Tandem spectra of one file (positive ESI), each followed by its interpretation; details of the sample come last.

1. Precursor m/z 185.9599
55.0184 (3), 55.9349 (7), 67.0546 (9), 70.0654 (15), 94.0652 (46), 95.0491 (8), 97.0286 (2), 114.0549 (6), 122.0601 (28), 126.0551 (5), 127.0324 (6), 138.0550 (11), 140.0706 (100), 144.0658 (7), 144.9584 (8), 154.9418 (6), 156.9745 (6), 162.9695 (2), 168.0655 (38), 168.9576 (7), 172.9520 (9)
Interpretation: No confident formula. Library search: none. tR 19 s.

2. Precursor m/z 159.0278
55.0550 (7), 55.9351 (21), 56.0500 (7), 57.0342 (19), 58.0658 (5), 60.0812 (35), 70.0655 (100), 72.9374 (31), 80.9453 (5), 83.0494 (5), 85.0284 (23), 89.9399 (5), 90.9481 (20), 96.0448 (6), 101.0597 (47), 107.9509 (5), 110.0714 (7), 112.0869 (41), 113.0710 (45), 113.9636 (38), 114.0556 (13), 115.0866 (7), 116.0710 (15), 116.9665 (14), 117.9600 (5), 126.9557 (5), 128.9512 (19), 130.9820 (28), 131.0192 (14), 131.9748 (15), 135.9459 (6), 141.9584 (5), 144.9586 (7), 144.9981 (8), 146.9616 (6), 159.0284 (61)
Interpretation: Reads as inorganic or metal-containing ion. A better scan would help confirm this. Estimated probability 0.78. tR 20 s.

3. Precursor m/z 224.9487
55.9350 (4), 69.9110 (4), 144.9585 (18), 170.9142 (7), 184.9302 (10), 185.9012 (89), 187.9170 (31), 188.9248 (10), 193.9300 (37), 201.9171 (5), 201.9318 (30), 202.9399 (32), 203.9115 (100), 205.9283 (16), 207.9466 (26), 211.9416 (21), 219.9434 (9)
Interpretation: Reads as inorganic or metal-containing ion. Estimated probability 0.80. tR 20 s.

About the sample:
Sample origin: Mus musculus
Instrument: Q Exactive
Method: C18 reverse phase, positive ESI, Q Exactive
Extract: methanol-water (1:1)
Sex: female
Title: ABX 3D Mouse Plates 17-21
Keywords: Antibiotics, mouse models
